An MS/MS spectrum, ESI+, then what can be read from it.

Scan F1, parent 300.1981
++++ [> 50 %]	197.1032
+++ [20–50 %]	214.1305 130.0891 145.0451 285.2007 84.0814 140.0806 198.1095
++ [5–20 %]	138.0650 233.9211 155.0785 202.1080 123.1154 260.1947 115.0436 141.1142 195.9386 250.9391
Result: Small ions: 84.0814 C5H10N+. Often a marker: 84.0814 (lysine or pipecolate immonium); isomers are possible. Eluted at 176 s.

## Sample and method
Organism or sample type: Homo sapiens
Acquired on: maXis
Study design: Human breast milk was extracted with different solvents to compare extraction efficiency for untargeted metabolomics. Runs include blanks, dilution tests and solvent screen samples.
Preparation in this study: Breast milk extracted with different solvents; C18 reversed-phase UHPLC, Bruker maXis Impact, positive mode LC-MS/MS.
Material: breast milk
Method: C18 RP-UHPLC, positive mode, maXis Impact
Title: Breast Milk metabolomics - Solvent Screen
